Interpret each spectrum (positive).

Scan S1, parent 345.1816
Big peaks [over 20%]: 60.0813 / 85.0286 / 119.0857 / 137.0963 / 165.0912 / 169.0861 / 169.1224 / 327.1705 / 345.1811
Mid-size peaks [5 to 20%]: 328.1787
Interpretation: Ion formula probably C19H25N2O4+. Retention time: 135 s.
Peak formulas, by exact mass: 60.0813 C3H10N+ | 85.0286 C4H5O2+ | 119.0857 C9H11+ | 137.0963 C9H13O+ | 165.0912 C10H13O2+ (loss of C9H12N2O2) | 169.0861 C9H13O3+ (loss of C10H12N2O) | 169.1224 C10H17O2+ (loss of C9H8N2O2) | 327.1705 C19H23N2O3+ (loss of H2O) | 328.1787 C19H24N2O3+• | 345.1811 precursor

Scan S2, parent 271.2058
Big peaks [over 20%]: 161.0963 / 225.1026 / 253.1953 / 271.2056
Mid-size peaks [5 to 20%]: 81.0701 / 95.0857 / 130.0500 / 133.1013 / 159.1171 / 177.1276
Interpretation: Ion formula C19H27O+; adduct and structure open. Possibly formed in the source. Retention time: 187 s.
Peak formulas, by exact mass: 81.0701 C6H9+ (loss of C13H18O) | 95.0857 C7H11+ (loss of C12H16O) | 133.1013 C10H13+ (loss of C9H14O) | 159.1171 C12H15+ (loss of C7H12O) | 161.0963 C11H13O+ (loss of C8H14) | 177.1276 C12H17O+ (loss of C7H10) | 253.1953 C19H25+ (loss of H2O) | 271.2056 precursor

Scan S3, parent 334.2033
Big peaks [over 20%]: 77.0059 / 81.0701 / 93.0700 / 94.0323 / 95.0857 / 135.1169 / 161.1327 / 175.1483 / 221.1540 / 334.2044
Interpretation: Formula candidates: C16H32NO4S+, score 0.59. The first would be C16H31NO4S as [M+H]+. If C16H32NO4S+: peaks explained: 221.1540 C14H21O2+, 175.1483 C13H19+, 161.1327 C12H17+, 135.1169 C10H15+, 95.0857 C7H11+, 94.0323 C2H8NOS+, 93.0700 C7H9+, 81.0701 C6H9+, 77.0059 C2H5OS+. Retention time: 165 s.

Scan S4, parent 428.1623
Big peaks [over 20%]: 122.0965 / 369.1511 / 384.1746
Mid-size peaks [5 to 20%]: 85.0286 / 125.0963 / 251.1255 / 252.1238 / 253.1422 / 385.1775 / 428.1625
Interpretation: Formula candidates: C22H23FN3O5+, score 0.14. Small ions: 122.0965 C8H12N+, 85.0286 C4H5O2+. Retention time: 154 s.

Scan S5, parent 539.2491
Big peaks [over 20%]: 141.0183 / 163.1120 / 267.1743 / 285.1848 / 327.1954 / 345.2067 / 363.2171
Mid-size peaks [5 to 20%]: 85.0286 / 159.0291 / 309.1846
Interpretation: Tentatively cortisol 21-glucuronide, CC12CCC(=O)C=C1CCC1C2C(O)CC2(C)C1CCC2(O)C(=O)COC1OC(C(=O)O)C(O)C(O)C1O or a related isomer (C27H38O11, [M+H]+). Class: Steroids and steroid derivatives. Retention time: 169 s.
Candidates for C27H38O11 [M+H]+, with the chance of each: cortisol 21-glucuronide, CC12CCC(=O)C=C1CCC1C2C(O)CC2(C)C1CCC2(O)C(=O)COC1OC(C(=O)O)C(O)C(O)C1O, p=23% | CC12CCC(=O)C=C1CCC1C2C(O)CC2(C)C1CCC2(O)C(=O)COC(=O)C1OC(O)C(O)C(O)C1O, p=19% | other, p=58%
Peak formulas, by exact mass: 85.0286 C4H5O2+ | 141.0183 C6H5O4+ | 159.0291 C6H7O5+ | 163.1120 C11H15O+ | 267.1743 C19H23O+ | 285.1848 C19H25O2+ | 309.1846 C21H25O2+ | 327.1954 C21H27O3+ | 345.2067 C21H29O4+ (loss of C6H10O7) | 363.2171 C21H31O5+ (loss of C6H8O6)

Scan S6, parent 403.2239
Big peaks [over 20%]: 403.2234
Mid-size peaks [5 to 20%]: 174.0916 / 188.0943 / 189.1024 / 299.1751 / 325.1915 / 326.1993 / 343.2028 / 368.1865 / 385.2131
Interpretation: Likely formula C22H30N2O5 ([M+H]+, ion C22H31N2O5+). Retention time: 162 s.
Peak formulas, by exact mass: 174.0916 C11H12NO+ | 188.0943 C11H12N2O+• | 189.1024 C11H13N2O+ | 299.1751 C18H23N2O2+ (loss of C4H8O3) | 325.1915 C20H25N2O2+ (loss of C2H6O3) | 326.1993 C20H26N2O2+• | 343.2028 C20H27N2O3+ (loss of C2H4O2) | 368.1865 C22H26NO4+ (loss of H2O + NH3) | 385.2131 C22H29N2O4+ (loss of H2O) | 403.2234 precursor

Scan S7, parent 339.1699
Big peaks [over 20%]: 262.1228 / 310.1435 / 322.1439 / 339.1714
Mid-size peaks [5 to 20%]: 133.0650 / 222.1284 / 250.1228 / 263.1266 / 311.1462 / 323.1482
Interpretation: Likely formula C20H22N2O3 ([M+H]+, ion C20H23N2O3+). Retention time: 179 s.
Peak formulas, by exact mass: 133.0650 C9H9O+ | 222.1284 C16H16N+ (loss of C4H7NO3) | 250.1228 C17H16NO+ (loss of C3H7NO2) | 262.1228 C18H16NO+ (loss of C2H7NO2) | 310.1435 C19H20NO3+ (loss of CH3N) | 322.1439 C20H20NO3+ (loss of NH3) | 339.1714 precursor

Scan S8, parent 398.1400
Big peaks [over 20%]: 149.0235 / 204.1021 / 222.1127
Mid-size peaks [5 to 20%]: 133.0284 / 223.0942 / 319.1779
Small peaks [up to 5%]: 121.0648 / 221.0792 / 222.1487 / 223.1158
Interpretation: Formula candidates: C20H25NNaO4S+, score 0.11. Retention time: 138 s.

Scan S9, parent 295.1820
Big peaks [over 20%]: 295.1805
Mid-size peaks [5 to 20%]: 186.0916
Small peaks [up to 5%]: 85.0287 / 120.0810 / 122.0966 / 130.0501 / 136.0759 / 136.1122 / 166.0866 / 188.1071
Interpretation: Small ions: 136.1122 C9H14N+, 122.0966 C8H12N+, 120.0810 C8H10N+, 85.0287 C4H5O2+. Possible markers: 120.0810 (phenylalanine immonium). Retention time: 126 s.

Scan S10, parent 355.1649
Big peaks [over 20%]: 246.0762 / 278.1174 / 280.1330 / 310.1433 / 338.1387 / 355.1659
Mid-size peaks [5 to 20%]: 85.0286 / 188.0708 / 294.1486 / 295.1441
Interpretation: Ion formula probably C20H23N2O4+. Retention time: 175 s.
Peak formulas, by exact mass: 85.0286 C4H5O2+ | 188.0708 C11H10NO2+ (loss of C9H13NO2) | 246.0762 C13H12NO4+ (loss of C7H11N) | 278.1174 C18H16NO2+ (loss of C2H7NO2) | 280.1330 C18H18NO2+ (loss of C2H5NO2) | 294.1486 C19H20NO2+ (loss of CH3NO2) | 295.1441 C18H19N2O2+ (loss of C2H4O2) | 310.1433 C19H20NO3+ (loss of CH3NO) | 338.1387 C20H20NO4+ (loss of NH3) | 355.1659 precursor

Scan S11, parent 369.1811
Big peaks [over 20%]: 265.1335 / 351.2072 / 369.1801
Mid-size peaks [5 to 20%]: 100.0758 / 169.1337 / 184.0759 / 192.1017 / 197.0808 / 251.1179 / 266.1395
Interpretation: Unknown. Retention time: 149 s.

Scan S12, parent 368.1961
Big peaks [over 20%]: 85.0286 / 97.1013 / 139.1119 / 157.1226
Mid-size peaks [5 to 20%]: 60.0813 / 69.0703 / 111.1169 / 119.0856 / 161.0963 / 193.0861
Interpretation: Formula candidates: C21H26N3O3+, score 0.09. Small ions: 119.0856 C9H11+, 111.1169 C8H15+, 97.1013 C7H13+, 85.0286 C4H5O2+, 69.0703 C5H9+, 60.0813 C3H10N+. Possible markers: 85.0286 (the acylcarnitine marker). Retention time: 167 s.

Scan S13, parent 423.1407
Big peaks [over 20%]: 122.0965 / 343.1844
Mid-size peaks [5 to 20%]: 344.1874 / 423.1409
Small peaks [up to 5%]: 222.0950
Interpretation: Formula candidates: C20H27N2O4S2+, score 0.43. Mass differences fit SO3 to 343.1844. Small ions: 122.0965 C8H12N+. Retention time: 144 s.

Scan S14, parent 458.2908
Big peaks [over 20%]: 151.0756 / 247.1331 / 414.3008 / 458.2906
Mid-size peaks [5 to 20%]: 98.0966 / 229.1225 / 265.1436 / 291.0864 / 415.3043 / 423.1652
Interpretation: Ion formula probably C27H40NO5+. Retention time: 184 s.
Peak formulas, by exact mass: 98.0966 C6H12N+ | 151.0756 C9H11O2+ | 229.1225 C15H17O2+ | 247.1331 C15H19O3+ | 265.1436 C15H21O4+ (loss of C12H19NO) | 414.3008 C26H40NO3+ (loss of CO2) | 458.2906 precursor

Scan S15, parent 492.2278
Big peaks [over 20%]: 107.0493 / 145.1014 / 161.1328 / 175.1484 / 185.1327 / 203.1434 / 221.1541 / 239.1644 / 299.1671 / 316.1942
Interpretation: Formula candidates: C22H38NO9S+, score 0.10. Mass differences fit C6H8O6 to 316.1942. Small ions: 161.1328 C12H17+, 145.1014 C11H13+. Retention time: 184 s.

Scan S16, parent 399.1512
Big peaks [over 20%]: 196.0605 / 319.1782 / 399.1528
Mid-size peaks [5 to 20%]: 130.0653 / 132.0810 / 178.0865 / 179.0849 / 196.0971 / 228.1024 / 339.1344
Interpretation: Small ions: 132.0810 C9H10N+, 130.0653 C9H8N+. Retention time: 128 s.

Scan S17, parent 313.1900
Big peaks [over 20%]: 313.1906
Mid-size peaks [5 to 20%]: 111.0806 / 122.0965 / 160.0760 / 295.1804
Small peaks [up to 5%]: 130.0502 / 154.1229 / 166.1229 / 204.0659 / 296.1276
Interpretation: Formula candidates: C19H25N2O2+, score 0.58. The first would be C19H24N2O2 as [M+H]+. If C19H25N2O2+: assigned ions: 295.1804 C19H23N2O+, 166.1229 C10H16NO+, 160.0760 C10H10NO+, 154.1229 C9H16NO+, 122.0965 C8H12N+, 111.0806 C7H11O+. Mass differences fit H2O to 295.1804. Retention time: 135 s.

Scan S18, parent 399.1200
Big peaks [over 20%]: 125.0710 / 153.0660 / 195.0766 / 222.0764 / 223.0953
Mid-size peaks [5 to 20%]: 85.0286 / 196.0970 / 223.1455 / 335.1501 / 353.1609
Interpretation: Small ions: 85.0286 C4H5O2+. Retention time: 149 s.

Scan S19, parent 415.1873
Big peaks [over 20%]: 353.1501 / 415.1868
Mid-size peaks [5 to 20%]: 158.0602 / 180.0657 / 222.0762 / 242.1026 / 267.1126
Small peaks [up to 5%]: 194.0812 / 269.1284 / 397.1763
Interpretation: Likely formula C22H26N2O6 ([M+H]+, ion C22H27N2O6+). Retention time: 144 s.
Peak formulas, by exact mass: 158.0602 C10H8NO+ | 180.0657 C9H10NO3+ | 194.0812 C10H12NO3+ | 222.0762 C11H12NO4+ (loss of C11H15NO2) | 242.1026 C11H16NO5+ (loss of C11H11NO) | 267.1126 C16H15N2O2+ (loss of C6H12O4) | 269.1284 C16H17N2O2+ (loss of C6H10O4) | 353.1501 C20H21N2O4+ (loss of C2H6O2) | 397.1763 C22H25N2O5+ (loss of H2O) | 415.1868 precursor

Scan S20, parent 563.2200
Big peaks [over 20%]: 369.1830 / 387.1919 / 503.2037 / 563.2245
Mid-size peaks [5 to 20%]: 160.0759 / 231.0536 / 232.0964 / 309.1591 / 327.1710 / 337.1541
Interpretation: No confident match or formula. Retention time: 139 s.

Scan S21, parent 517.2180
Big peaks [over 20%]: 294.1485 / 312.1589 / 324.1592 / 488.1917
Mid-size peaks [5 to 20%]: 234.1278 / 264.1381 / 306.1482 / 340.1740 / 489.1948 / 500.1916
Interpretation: Formula candidates: C26H33N2O9+, score 0.74. If C26H33N2O9+: fragment formulas: 500.1916 C26H30NO9+, 488.1917 C25H30NO9+, 324.1592 C20H22NO3+, 312.1589 C19H22NO3+, 306.1482 C20H20NO2+, 294.1485 C19H20NO2+, 264.1381 C18H18NO+, 234.1278 C17H16N+. Mass differences fit NH3 to 500.1916. Retention time: 151 s.

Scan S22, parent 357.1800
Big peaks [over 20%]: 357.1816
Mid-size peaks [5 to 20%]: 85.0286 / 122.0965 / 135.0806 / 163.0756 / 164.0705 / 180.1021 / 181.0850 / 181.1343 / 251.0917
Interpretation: Formula candidates: C20H25N2O4+, score 0.41. Small ions: 122.0965 C8H12N+, 85.0286 C4H5O2+. Retention time: 128 s.

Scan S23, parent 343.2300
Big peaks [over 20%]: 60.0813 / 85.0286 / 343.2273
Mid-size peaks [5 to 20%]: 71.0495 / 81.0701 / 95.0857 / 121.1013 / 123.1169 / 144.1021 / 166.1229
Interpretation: Small ions: 123.1169 C9H15+, 121.1013 C9H13+, 95.0857 C7H11+, 85.0286 C4H5O2+, 81.0701 C6H9+, 71.0495 C4H7O+, 60.0813 C3H10N+. Possible markers: 85.0286 (the acylcarnitine marker). Retention time: 170 s.

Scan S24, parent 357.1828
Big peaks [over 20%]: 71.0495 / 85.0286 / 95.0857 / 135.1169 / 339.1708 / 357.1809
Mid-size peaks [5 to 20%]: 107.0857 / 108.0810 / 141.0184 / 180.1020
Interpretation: Ion formula probably C20H25N2O4+. This scan alone may not settle the call. Retention time: 158 s.
Peak formulas, by exact mass: 71.0495 C4H7O+ | 85.0286 C4H5O2+ | 95.0857 C7H11+ | 107.0857 C8H11+ | 108.0810 C7H10N+ | 135.1169 C10H15+ | 141.0184 C6H5O4+ | 180.1020 C10H14NO2+ (loss of C10H11NO2) | 339.1708 C20H23N2O3+ (loss of H2O) | 357.1809 precursor

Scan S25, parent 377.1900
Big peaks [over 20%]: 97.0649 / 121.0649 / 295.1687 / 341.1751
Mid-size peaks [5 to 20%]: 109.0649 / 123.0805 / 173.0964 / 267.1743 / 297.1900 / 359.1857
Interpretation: Formula candidates: C20H29N2O3S+, score 0.28. Retention time: 189 s.

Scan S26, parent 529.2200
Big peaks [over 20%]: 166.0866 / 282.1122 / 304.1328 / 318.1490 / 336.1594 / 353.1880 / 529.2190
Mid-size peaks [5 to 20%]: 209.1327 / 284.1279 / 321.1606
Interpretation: Mass differences fit C6H8O6 to 353.1880. Retention time: 190 s.

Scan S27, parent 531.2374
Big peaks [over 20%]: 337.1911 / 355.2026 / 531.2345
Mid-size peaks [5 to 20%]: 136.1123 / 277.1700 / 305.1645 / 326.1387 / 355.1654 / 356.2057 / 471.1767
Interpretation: Small ions: 136.1123 C9H14N+. Retention time: 145 s.

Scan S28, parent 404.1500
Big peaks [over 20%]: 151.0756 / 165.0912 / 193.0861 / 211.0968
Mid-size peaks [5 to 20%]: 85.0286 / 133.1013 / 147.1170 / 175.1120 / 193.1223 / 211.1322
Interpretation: Formula candidates: C24H22NO5+, score 0.64. If C24H22NO5+: assigned ions: 211.0968 C11H15O4+, 193.0861 C11H13O3+, 175.1120 C12H15O+, 165.0912 C10H13O2+, 151.0756 C9H11O2+, 147.1170 C11H15+, 133.1013 C10H13+, 85.0286 C4H5O2+. Retention time: 171 s.

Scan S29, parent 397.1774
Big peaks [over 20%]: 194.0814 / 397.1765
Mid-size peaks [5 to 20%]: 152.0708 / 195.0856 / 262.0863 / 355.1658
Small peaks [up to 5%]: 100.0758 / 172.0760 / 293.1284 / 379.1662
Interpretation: Likely formula C22H24N2O5 ([M+H]+, ion C22H25N2O5+). Retention time: 189 s.
Peak formulas, by exact mass: 152.0708 C8H10NO2+ | 172.0760 C11H10NO+ | 194.0814 C10H12NO3+ | 262.0863 C17H12NO2+ (loss of C5H13NO3) | 293.1284 C18H17N2O2+ (loss of C4H8O3) | 355.1658 C20H23N2O4+ (loss of C2H2O) | 397.1765 precursor

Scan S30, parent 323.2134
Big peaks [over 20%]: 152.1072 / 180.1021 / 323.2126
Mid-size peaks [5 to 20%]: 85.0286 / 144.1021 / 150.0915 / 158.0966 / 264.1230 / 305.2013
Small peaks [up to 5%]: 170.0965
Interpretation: Formula candidates: C21H27N2O+, score 0.18. Small ions: 170.0965 C12H12N+, 158.0966 C11H12N+, 85.0286 C4H5O2+. Retention time: 167 s.

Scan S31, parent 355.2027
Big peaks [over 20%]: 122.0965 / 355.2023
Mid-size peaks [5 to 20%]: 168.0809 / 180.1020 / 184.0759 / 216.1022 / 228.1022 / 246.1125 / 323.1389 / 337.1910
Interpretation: Formula candidates: C21H27N2O3+, score 0.65. The first would be C21H26N2O3 as [M+H]+. If C21H27N2O3+: main product ions: 337.1910 C21H25N2O2+, 246.1125 C14H16NO3+, 228.1022 C14H14NO2+, 216.1022 C13H14NO2+, 184.0759 C12H10NO+, 180.1020 C10H14NO2+, 168.0809 C12H10N+, 122.0965 C8H12N+. Mass differences fit H2O to 337.1910. Retention time: 143 s.

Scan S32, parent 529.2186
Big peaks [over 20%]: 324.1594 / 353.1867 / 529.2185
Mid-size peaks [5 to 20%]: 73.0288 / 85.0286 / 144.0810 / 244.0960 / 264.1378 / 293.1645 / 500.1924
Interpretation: Ion formula probably C27H33N2O9+. Retention time: 126 s.
Peak formulas, by exact mass: 73.0288 C3H5O2+ | 85.0286 C4H5O2+ | 144.0810 C10H10N+ | 244.0960 C14H14NO3+ | 264.1378 C18H18NO+ | 293.1645 C19H21N2O+ | 324.1594 C20H22NO3+ | 353.1867 C21H25N2O3+ (loss of C6H8O6) | 500.1924 C26H30NO9+ (loss of CH3N) | 529.2185 precursor

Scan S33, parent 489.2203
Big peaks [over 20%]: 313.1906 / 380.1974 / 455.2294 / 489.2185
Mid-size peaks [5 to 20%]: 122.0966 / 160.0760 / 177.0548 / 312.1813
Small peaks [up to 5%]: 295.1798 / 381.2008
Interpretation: Small ions: 122.0966 C8H12N+. Retention time: 125 s.

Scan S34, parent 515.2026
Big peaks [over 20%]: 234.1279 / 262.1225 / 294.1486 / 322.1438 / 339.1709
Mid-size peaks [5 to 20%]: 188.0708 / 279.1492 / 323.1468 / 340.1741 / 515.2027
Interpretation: Formula candidates: C26H31N2O9+, score 0.13. Mass differences fit C6H8O6 to 339.1709. Retention time: 132 s.

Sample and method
Organism or sample type: Homo sapiens
Acquired on: Q Exactive
Study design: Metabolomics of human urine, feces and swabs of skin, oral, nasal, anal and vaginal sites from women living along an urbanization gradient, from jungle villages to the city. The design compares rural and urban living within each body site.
Method: C18 positive ESI, Q Exactive
Extract: methanol
Clinical group: healthy
Material: urine
Project: Amerindians UrbanizationGradient
Keywords: feces, urine, skin, urban
